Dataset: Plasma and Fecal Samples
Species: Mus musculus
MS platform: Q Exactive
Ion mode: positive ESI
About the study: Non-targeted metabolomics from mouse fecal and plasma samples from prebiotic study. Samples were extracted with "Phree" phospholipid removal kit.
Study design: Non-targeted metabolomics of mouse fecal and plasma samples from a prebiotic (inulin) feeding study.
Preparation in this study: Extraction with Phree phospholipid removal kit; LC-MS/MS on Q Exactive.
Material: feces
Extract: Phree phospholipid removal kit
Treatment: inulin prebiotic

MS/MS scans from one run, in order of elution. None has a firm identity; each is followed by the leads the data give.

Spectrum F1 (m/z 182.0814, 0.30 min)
182.081:100[C9H12NO3+ (precursor)] 137.046:88 96.045:62[C5H6NO+ (loss of C4H6O2)] 87.045:48[C4H7O2+ (loss of C5H5NO)] 164.070:19[C9H10NO2+ (loss of H2O)] 138.055:15[C7H8NO2+ (loss of C2H4O)] 136.076:13[C8H10NO+ (loss of CH2O2)] 124.039:5[C6H6NO2+ (loss of C3H6O)] 123.044:4[C7H7O2+ (loss of C2H5NO)] 165.055:4[C9H9O3+ (loss of NH3)]
Interpretation: The ion is C9H12NO3+.

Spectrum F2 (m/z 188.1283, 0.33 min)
188.128:100[C9H18NO3+ (precursor)] 117.074:15 170.117:14[C9H16NO2+ (loss of H2O)] 86.097:11[C5H12N+ (loss of C4H6O3)] 116.071:10[C5H10NO2+ (loss of C4H8O)] 171.149:10 128.071:8[C6H10NO2+ (loss of C3H8O)] 128.107:8[C7H14NO+ (loss of C2H4O2)] 100.076:8[C5H10NO+ (loss of C4H8O2)] 142.086:7[C7H12NO2+ (loss of C2H6O)] 114.092:5[C6H12NO+ (loss of C3H6O2)] 114.055:4[C5H8NO2+ (loss of C4H10O)] 84.045:3[C4H6NO+ (loss of C5H12O2)] 132.066:3[C5H10NO3+ (loss of C4H8)] 170.082:3 85.029:3[C4H5O2+ (loss of C5H13NO)] 84.081:3[C5H10N+ (loss of C4H8O3)] 116.107:2[C6H14NO+ (loss of C3H4O2)]
Interpretation: The ion is C9H18NO3+.

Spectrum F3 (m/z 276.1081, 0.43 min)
138.055:100[C7H8NO2+ (loss of C4H10O5)] 126.055:25[C6H8NO2+ (loss of C5H10O5)] 144.066:22[C6H10NO3+ (loss of C5H8O4)] 173.128:18 168.065:17[C8H10NO3+ (loss of C3H8O4)] 129.102:14 186.076:11[C8H12NO4+ (loss of C3H6O3)] 159.113:10 84.045:10[C4H6NO+ (loss of C7H12O6)] 98.060:6[C5H8NO+ (loss of C6H10O6)] 96.045:6[C5H6NO+ (loss of C6H12O6)] 276.108:6[C11H18NO7+ (precursor)] 201.123:5 188.092:4 86.097:4
Interpretation: [M+H-H2O]+ of C11H19NO8, probably N-Acetylmuramic Acid, CC(=O)NC1C(O)OC(CO)C(O)C1OC(C)C(=O)O. Likely class: Organooxygen compounds.
Possible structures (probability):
- N-Acetylmuramic Acid, CC(=O)NC1C(O)OC(CO)C(O)C1OC(C)C(=O)O as [M+H-H2O]+: 0.75
- CC(O)=NC1C2OCC(O2)C(O)C1OC(C)C(=O)O as [M+H]+: 0.13
- something else: 0.12

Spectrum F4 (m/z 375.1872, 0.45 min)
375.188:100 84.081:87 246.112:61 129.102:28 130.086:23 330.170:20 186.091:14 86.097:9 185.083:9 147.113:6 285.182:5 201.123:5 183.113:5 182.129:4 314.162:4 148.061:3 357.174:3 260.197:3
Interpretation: By mass alone: 147.113 C6H15N2O2+, 130.086 C6H12NO2+, 129.102 C6H13N2O+, 86.097 C5H12N+, 84.081 C5H10N+. Commonly read as 84.081 (lysine or pipecolate immonium), though other structures fit. Ranked ion formulas (unconfirmed): C15H27N4O7+ (90% of fragment height). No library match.

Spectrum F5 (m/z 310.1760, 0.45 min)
213.123:100[C10H17N2O3+ (loss of C5H7NO)] 310.176:48[C15H24N3O4+ (precursor)] 126.055:23[C6H8NO2+ (loss of C9H16N2O2)] 116.071:20[C5H10NO2+ (loss of C10H14N2O2)] 98.060:17[C5H8NO+] 195.113:16[C10H15N2O2+ (loss of C5H9NO2)] 88.113:6[C5H14N+] 167.118:5[C9H15N2O+ (loss of C6H9NO3)] 84.081:5[C5H10N+]
Interpretation: [M+H]+ of C15H23N3O4; probably Pro-Pro-Pro, O=C(O)C1CCCN1C(=O)C1CCCN1C(=O)C1CCCN1 or a near isomer. Likely class: Polypeptides.
Possible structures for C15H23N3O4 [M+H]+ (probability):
- Pro-Pro-Pro, O=C(O)C1CCCN1C(=O)C1CCCN1C(=O)C1CCCN1: 0.76
- something else: 0.24

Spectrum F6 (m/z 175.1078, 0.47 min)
129.102:100[C6H13N2O+ (loss of CH2O2)] 118.087:86[C5H12NO2+ (loss of C2H3NO)] 112.076:5[C6H10NO+ (loss of CH5NO2)] 175.107:5[C7H15N2O3+ (precursor)] 115.087:3 116.071:3
Interpretation: Tentatively Gly-Val, CC(C)C(NC(=O)CN)C(=O)O or a related isomer (C7H14N2O3, [M+H]+). Likely class: Carboxylic acids and derivatives.
Possible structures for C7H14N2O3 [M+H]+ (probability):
- Gly-Val, CC(C)C(NC(=O)CN)C(=O)O: 0.61
- something else: 0.39

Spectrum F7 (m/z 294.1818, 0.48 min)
84.081:100[C5H10N+] 138.055:100[C7H8NO2+ (loss of C8H16N2O)] 129.102:29[C6H13N2O+ (loss of C9H11NO2)] 126.055:28[C6H8NO2+ (loss of C9H16N2O)] 168.065:24[C8H10NO3+ (loss of C7H14N2)] 294.182:22[C15H24N3O3+ (precursor)] 144.065:21[C6H10NO3+ (loss of C9H14N2)] 186.076:19 277.155:11[C15H21N2O3+ (loss of NH3)] 276.107:10 88.113:10[C5H14N+] 147.113:9[C6H15N2O2+ (loss of C9H9NO)] 84.045:8[C4H6NO+] 98.060:6[C5H8NO+ (loss of C10H16N2O2)] 101.108:6[C5H13N2+ (loss of C10H11NO3)] 276.143:6 206.118:5[C12H16NO2+ (loss of C3H8N2O)] 96.045:5[C5H6NO+ (loss of C10H18N2O2)]
Interpretation: [M+H]+ of C15H23N3O3; probably Lysylphenylalanine, NCCCCC(N)C(=O)NC(Cc1ccccc1)C(=O)O or a near isomer.
Possible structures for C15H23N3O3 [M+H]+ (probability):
- Lysylphenylalanine, NCCCCC(N)C(=O)NC(Cc1ccccc1)C(=O)O: 0.74
- something else: 0.26

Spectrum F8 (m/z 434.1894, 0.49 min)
434.189:100[C17H32N5O4S2+ (precursor)] 169.097:24[C8H13N2O2+] 201.069:15[C8H13N2O2S+] 323.157:12[C12H27N4O2S2+ (loss of C5H5NO2)] 127.087:10[C6H11N2O+] 416.178:8[C17H30N5O3S2+ (loss of H2O)] 306.130:5[C12H24N3O2S2+ (loss of C5H8N2O2)] 392.178:4[C15H30N5O3S2+ (loss of C2H2O)] 272.143:4[C12H22N3O2S+ (loss of C5H10N2O2S)] 257.197:4[C12H25N4O2+ (loss of C5H7NO2S2)] 240.171:3[C12H22N3O2+ (loss of C5H10N2O2S2)] 235.057:3[C8H15N2O2S2+ (loss of C9H17N3O2)] 374.168:3[C15H28N5O2S2+ (loss of C2H4O2)] 112.040:3[C5H6NO2+] 112.112:3[C7H14N+] 183.113:3[C9H15N2O2+] 159.059:2[C6H11N2OS+] 375.151:2[C15H27N4O3S2+ (loss of C2H5NO)]
Interpretation: C17H32N5O4S2+; most likely C17H31N5O4S2 as [M+H]+. No structure assigned.

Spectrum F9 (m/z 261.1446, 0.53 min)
86.097:100[C5H12N+ (loss of C6H9NO5)] 148.060:24[C5H10NO4+ (loss of C6H11NO)] 261.145:13[C11H21N2O5+ (precursor)] 88.113:9[C5H14N+ (loss of C6H7NO5)] 130.050:5[C5H8NO3+ (loss of C6H13NO2)]
Interpretation: [M+H]+ of C11H20N2O5; probably Leu-Glu, CC(C)CC(N)C(=O)NC(CCC(=O)O)C(=O)O or a near isomer. Likely class: Carboxylic acids and derivatives.
Possible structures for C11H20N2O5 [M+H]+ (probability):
- Leu-Glu, CC(C)CC(N)C(=O)NC(CCC(=O)O)C(=O)O: 0.88
- something else: 0.12

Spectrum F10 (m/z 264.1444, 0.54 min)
246.134:100[C11H20NO5+ (loss of H2O)] 228.123:62[C11H18NO4+ (loss of 2 H2O)] 264.145:39[C11H22NO6+ (precursor)] 89.041:11 200.128:11[C10H18NO3+ (loss of CH2O2 + H2O)] 111.043:9 152.107:8[C9H14NO+ (loss of C2H8O5)] 218.139:6[C10H20NO4+ (loss of CH2O2)] 88.111:6 96.043:5 86.096:5 128.071:5[C6H10NO2+ (loss of C5H12O4)] 176.074:4 172.059:3 184.133:3
Interpretation: Tentatively 3,4,5,6-tetrahydroxy-N-(3-methylbutyl)oxane-2-carboxamide, CC(C)CCNC(=O)C1OC(O)C(O)C(O)C1O or a related isomer (C11H21NO6, [M+H]+). Likely class: Organooxygen compounds.
Possible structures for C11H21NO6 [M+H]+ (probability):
- 3,4,5,6-tetrahydroxy-N-(3-methylbutyl)oxane-2-carboxamide, CC(C)CCNC(=O)C1OC(O)C(O)C(O)C1O: 0.54
- 3,4,5,6-tetrahydroxy-N-pentyloxane-2-carboxamide, CCCCCNC(=O)C1OC(O)C(O)C(O)C1O: 0.15
- something else: 0.31

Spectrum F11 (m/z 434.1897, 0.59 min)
434.189:100[C17H32N5O4S2+ (precursor)] 169.097:25[C8H13N2O2+] 201.069:15[C8H13N2O2S+] 323.157:11[C12H27N4O2S2+ (loss of C5H5NO2)] 127.087:9[C6H11N2O+] 416.178:7[C17H30N5O3S2+ (loss of H2O)] 306.130:5[C12H24N3O2S2+ (loss of C5H8N2O2)] 392.178:5[C15H30N5O3S2+ (loss of C2H2O)] 235.057:4[C8H15N2O2S2+ (loss of C9H17N3O2)] 257.197:4[C12H25N4O2+ (loss of C5H7NO2S2)] 240.171:4[C12H22N3O2+ (loss of C5H10N2O2S2)] 374.168:3[C15H28N5O2S2+ (loss of C2H4O2)] 272.143:3[C12H22N3O2S+ (loss of C5H10N2O2S)] 183.113:3[C9H15N2O2+] 112.112:3[C7H14N+] 112.040:3[C5H6NO2+] 304.114:3[C12H22N3O2S2+ (loss of C5H10N2O2)] 375.151:2[C15H27N4O3S2+ (loss of C2H5NO)]
Interpretation: C17H32N5O4S2+; most likely C17H31N5O4S2 as [M+H]+. No structure assigned. Likely class: Carboxylic acids and derivatives.

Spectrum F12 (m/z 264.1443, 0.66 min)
246.134:100[C11H20NO5+ (loss of H2O)] 228.123:82[C11H18NO4+ (loss of 2 H2O)] 264.144:67[C11H22NO6+ (precursor)] 166.123:22[C10H16NO+ (loss of CH6O5)] 89.042:18 96.045:13[C5H6NO+ (loss of C6H16O5)] 111.044:7[C6H7O2+ (loss of C5H15NO4)] 176.074:7 152.107:7[C9H14NO+ (loss of C2H8O5)] 190.071:3 172.060:3 81.034:3 102.055:3
Interpretation: Tentatively 3,4,5,6-tetrahydroxy-N-(3-methylbutyl)oxane-2-carboxamide, CC(C)CCNC(=O)C1OC(O)C(O)C(O)C1O or a related isomer (C11H21NO6, [M+H]+). Likely class: Organooxygen compounds.
Possible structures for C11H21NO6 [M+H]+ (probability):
- 3,4,5,6-tetrahydroxy-N-(3-methylbutyl)oxane-2-carboxamide, CC(C)CCNC(=O)C1OC(O)C(O)C(O)C1O: 0.56
- 3,4,5,6-tetrahydroxy-N-pentyloxane-2-carboxamide, CCCCCNC(=O)C1OC(O)C(O)C(O)C1O: 0.15
- something else: 0.29

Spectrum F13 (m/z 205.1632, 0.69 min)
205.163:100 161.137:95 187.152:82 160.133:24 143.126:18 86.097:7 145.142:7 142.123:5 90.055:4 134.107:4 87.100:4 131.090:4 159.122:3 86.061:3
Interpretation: Tentative composition C10H22NO3+. The selected precursor is its M+1 isotope peak.

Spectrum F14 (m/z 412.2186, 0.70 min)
232.154:100[C11H22NO4+ (loss of C6H12O6)] 394.207:46[C17H32NO9+ (loss of H2O)] 376.197:30[C17H30NO8+ (loss of 2 H2O)] 214.144:20[C11H20NO3+ (loss of C6H14O7)] 143.118:14 189.123:11 88.113:9[C5H14N+] 412.220:9[C17H34NO10+ (precursor)] 85.029:7[C4H5O2+] 100.113:6[C6H14N+] 86.097:6[C5H12N+] 132.102:5[C6H14NO2+] 176.092:5[C7H14NO4+] 97.029:5[C5H5O2+] 127.039:5[C6H7O3+] 154.123:3 166.123:3
Interpretation: Tentative composition C17H34NO10+.

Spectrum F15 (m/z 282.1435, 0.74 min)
282.143:100[C11H21N3NaO4+ (precursor)] 169.058:27[C5H10N2NaO3+ (loss of C6H11NO)] 121.084:15 151.048:13[C5H8N2NaO2+ (loss of C6H13NO2)] 105.070:12[C8H9+ (loss of C3H12N3NaO4)] 120.081:12[C8H10N+ (loss of C3H11N2NaO4)] 152.032:9[C5H7NNaO3+ (loss of C6H14N2O)] 264.132:6[C11H19N3NaO3+ (loss of H2O)] 166.073:5 164.068:5[C7H11NNaO2+ (loss of C4H10N2O2)] 152.056:4 136.062:4 110.072:3[C5H8N3+ (loss of C6H13NaO4)] 211.106:3[C8H16N2NaO3+ (loss of C3H5NO)] 98.022:3[C2H5NNaO2+ (loss of C9H16N2O2)] 84.081:3[C5H10N+ (loss of C6H11N2NaO4)] 162.054:3[C9H8NO2+ (loss of C2H13N2NaO2)] 84.045:3[C4H6NO+ (loss of C7H15N2NaO3)]
Interpretation: Tentative composition C11H21N3NaO4+. This ion alone may not settle the call.

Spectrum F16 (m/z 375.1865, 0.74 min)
86.097:100[C5H12N+] 200.139:88[C9H18N3O2+ (loss of C6H9NO5)] 129.102:30[C6H13N2O+] 228.134:29[C10H18N3O3+ (loss of C5H9NO4)] 134.045:29[C4H8NO4+] 196.145:26[C10H18N3O+ (loss of C5H9NO6)] 197.128:26[C10H17N2O2+ (loss of C5H10N2O5)] 183.113:23[C9H15N2O2+ (loss of C6H12N2O5)] 84.081:21[C5H10N+] 155.118:19[C8H15N2O+] 84.045:17[C4H6NO+] 357.175:17 116.071:16[C5H10NO2+] 173.129:15[C8H17N2O2+] 141.102:11[C7H13N2O+] 201.123:11[C9H17N2O3+ (loss of C6H10N2O4)] 148.060:11[C5H10NO4+] 130.050:10[C5H8NO3+]
Interpretation: Tentatively Leu-Asp-Gln, CC(C)CC(N)C(=O)NC(CC(=O)O)C(=O)NC(CCC(N)=O)C(=O)O or a related isomer (C15H26N4O7, [M+H]+).

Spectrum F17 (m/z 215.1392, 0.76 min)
116.071:100[C5H10NO2+ (loss of C5H9NO)] 198.076:13 215.139:12[C10H19N2O3+ (precursor)]
Interpretation: C10H19N2O3+; most likely C10H18N2O3 as [M+H]+. No structure assigned. Likely class: Carboxylic acids and derivatives.
Possible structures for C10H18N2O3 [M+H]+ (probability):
- Valylproline, CC(C)C(N)C(=O)N1CCCC1C(=O)O: 0.37
- something else: 0.63

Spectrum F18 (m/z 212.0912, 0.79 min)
212.091:100[C10H14NO4+ (precursor)] 166.086:59[C9H12NO2+ (loss of CH2O2)] 110.024:51[C5H4NO2+ (loss of C5H10O2)] 126.055:34[C6H8NO2+ (loss of C4H6O2)] 184.097:30[C9H14NO3+ (loss of CO)] 133.032:29 87.045:21[C4H7O2+ (loss of C6H7NO2)] 98.024:19[C4H4NO2+ (loss of C6H10O2)] 124.040:17[C6H6NO2+ (loss of C4H8O2)] 194.081:14[C10H12NO3+ (loss of H2O)] 195.076:9 162.055:6[C9H8NO2+ (loss of CH6O2)] 120.081:6[C8H10N+ (loss of C2H4O4)] 84.081:5[C5H10N+ (loss of C5H4O4)] 89.042:5 152.071:5[C8H10NO2+ (loss of C2H4O2)] 112.040:5[C5H6NO2+ (loss of C5H8O2)] 86.097:4
Interpretation: C10H14NO4+; most likely C10H13NO4 as [M+H]+. No structure assigned. This scan alone may not settle the call.
Possible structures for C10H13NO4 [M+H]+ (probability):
- 6-Maleimidocaproic acid, O=C(O)CCCCCN1C(=O)C=CC1=O: 0.07
- 2-(2,5-dioxopyrrol-1-yl)-4-methylpentanoic acid, CC(C)CC(C(=O)O)N1C(=O)C=CC1=O: 0.04
- something else: 0.89

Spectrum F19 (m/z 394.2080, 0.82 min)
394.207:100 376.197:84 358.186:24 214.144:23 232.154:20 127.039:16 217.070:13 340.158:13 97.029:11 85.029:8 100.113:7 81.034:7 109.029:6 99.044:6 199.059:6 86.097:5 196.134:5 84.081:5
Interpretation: Ranked ion formulas (unconfirmed): C17H32NO9+ (88% of fragment height). Top candidate: [M+H]+ of C17H31NO9. If C17H32NO9+: main product ions: 376.197 C17H30NO8+, 358.186 C17H28NO7+, 232.154 C11H22NO4+, 217.070 C9H13O6+, 214.144 C11H20NO3+, 196.134 C11H18NO2+, 127.039 C6H7O3+, 109.029 C6H5O2+, 100.113 C6H14N+, 99.044 C5H7O2+, 97.029 C5H5O2+, 86.097 C5H12N+, 85.029 C4H5O2+, 84.081 C5H10N+, 81.034 C5H5O+. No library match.

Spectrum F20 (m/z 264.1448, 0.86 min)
246.134:100[C11H20NO5+ (loss of H2O)] 264.144:66[C11H22NO6+ (precursor)] 228.123:62[C11H18NO4+ (loss of 2 H2O)] 190.071:16[C7H12NO5+ (loss of C4H10O)] 166.123:11[C10H16NO+ (loss of CH6O5)] 172.060:9 97.029:7[C5H5O2+ (loss of C6H17NO4)] 158.045:5 81.034:5[C5H5O+ (loss of C6H17NO5)] 130.123:3
Interpretation: Tentatively 3,4,5,6-tetrahydroxy-N-(3-methylbutyl)oxane-2-carboxamide, CC(C)CCNC(=O)C1OC(O)C(O)C(O)C1O or a related isomer (C11H21NO6, [M+H]+). Likely class: Organooxygen compounds.
Possible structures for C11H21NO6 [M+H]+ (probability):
- 3,4,5,6-tetrahydroxy-N-(3-methylbutyl)oxane-2-carboxamide, CC(C)CCNC(=O)C1OC(O)C(O)C(O)C1O: 0.58
- 3,4,5,6-tetrahydroxy-N-pentyloxane-2-carboxamide, CCCCCNC(=O)C1OC(O)C(O)C(O)C1O: 0.15
- something else: 0.27

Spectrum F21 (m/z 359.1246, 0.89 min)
359.124:100[C18H19N2O6+ (precursor)] 162.055:98[C9H8NO2+ (loss of C9H11NO4)] 283.084:85[C16H13NO4+•] 342.097:39[C18H16NO6+ (loss of NH3)] 324.087:29[C18H14NO5+ (loss of H2O + NH3)] 137.060:27[C8H9O2+] 282.076:22[C16H12NO4+ (loss of C2H7NO2)] 129.102:21[C6H13N2O+] 306.076:17[C18H12NO4+ (loss of 2 H2O + NH3)] 84.081:15[C5H10N+] 154.086:15[C8H12NO2+] 296.092:15[C17H14NO4+ (loss of CH5NO2)] 341.113:13[C18H17N2O5+ (loss of H2O)] 147.077:11[C5H11N2O3+] 280.097:10[C17H14NO3+ (loss of CH5NO3)] 86.097:9[C5H12N+] 130.050:7[C5H8NO3+] 300.110:7
Interpretation: Tentative composition C18H19N2O6+.

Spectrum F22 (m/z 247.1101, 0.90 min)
116.071:100[C5H10NO2+ (loss of C5H9NOS)] 104.053:66[C4H10NS+ (loss of C6H9NO3)] 247.110:20[C10H19N2O3S+ (precursor)] 199.108:10[C9H15N2O3+ (loss of CH4S)] 86.097:9[C5H12N+ (loss of C5H7NO3S)] 201.123:7[C9H17N2O3+ (loss of CH2S)] 132.102:5[C6H14NO2+ (loss of C4H5NOS)] 88.040:4 182.081:4 141.102:3 166.086:3 213.095:3 167.090:3
Interpretation: Tentatively Methionylproline, CSCCC(N)C(=O)N1CCCC1C(=O)O or a related isomer (C10H18N2O3S, [M+H]+). Likely class: Carboxylic acids and derivatives.
Possible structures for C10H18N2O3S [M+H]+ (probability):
- Methionylproline, CSCCC(N)C(=O)N1CCCC1C(=O)O: 0.70
- something else: 0.30

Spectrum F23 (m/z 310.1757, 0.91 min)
105.070:100[C8H9+] 122.097:90[C8H12N+ (loss of C7H12N2O4)] 213.123:35[C10H17N2O3+ (loss of C5H7NO)] 310.175:32[C15H24N3O4+ (precursor)] 189.123:11[C8H17N2O3+ (loss of C7H7NO)] 143.118:11[C7H15N2O+ (loss of C8H9NO3)] 126.055:8[C6H8NO2+ (loss of C9H16N2O2)] 132.102:8[C6H14NO2+ (loss of C9H10N2O2)] 98.061:7[C5H8NO+] 116.071:7[C5H10NO2+ (loss of C10H14N2O2)] 86.097:6[C5H12N+] 120.081:6[C8H10N+ (loss of C7H14N2O4)] 195.113:6[C10H15N2O2+ (loss of C5H9NO2)]
Interpretation: Tentatively Pro-Pro-Pro, O=C(O)C1CCCN1C(=O)C1CCCN1C(=O)C1CCCN1 or a related isomer (C15H23N3O4, [M+H]+).
Possible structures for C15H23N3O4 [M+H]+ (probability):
- Pro-Pro-Pro, O=C(O)C1CCCN1C(=O)C1CCCN1C(=O)C1CCCN1: 0.64
- something else: 0.36

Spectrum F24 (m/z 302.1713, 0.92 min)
116.071:100[C5H10NO2+ (loss of C8H14N2O3)] 159.113:52[C7H15N2O2+ (loss of C6H9NO3)] 187.108:12[C8H15N2O3+ (loss of C5H9NO2)] 114.092:5[C6H12NO+ (loss of C7H12N2O4)] 87.056:4[C3H7N2O+]
Interpretation: [M+H]+ of C13H23N3O5; probably Ser-Val-Pro, CC(C)C(NC(=O)C(N)CO)C(=O)N1CCCC1C(=O)O or a near isomer. Likely class: Carboxylic acids and derivatives.
Possible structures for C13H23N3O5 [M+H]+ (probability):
- Ser-Val-Pro, CC(C)C(NC(=O)C(N)CO)C(=O)N1CCCC1C(=O)O: 0.71
- something else: 0.29

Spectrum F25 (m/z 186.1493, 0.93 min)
186.149:100[C10H20NO2+ (precursor)] 126.055:40 140.071:22 154.123:19[C9H16NO+ (loss of CH4O)] 98.061:18[C5H8NO+ (loss of C5H12O)] 136.112:16[C9H14N+ (loss of CH6O2)] 84.045:16[C4H6NO+ (loss of C6H14O)] 130.087:13[C6H12NO2+ (loss of C4H8)] 144.066:13 142.123:11[C8H16NO+ (loss of C2H4O)] 112.076:11[C6H10NO+ (loss of C4H10O)] 138.055:11 168.065:8 126.128:8[C8H16N+ (loss of C2H4O2)] 168.138:7[C10H18NO+ (loss of H2O)] 158.081:6 86.097:6[C5H12N+ (loss of C5H8O2)] 86.061:6[C4H8NO+ (loss of C6H12O)]
Interpretation: C10H20NO2+; most likely C10H19NO2 as [M+H]+. No structure assigned.
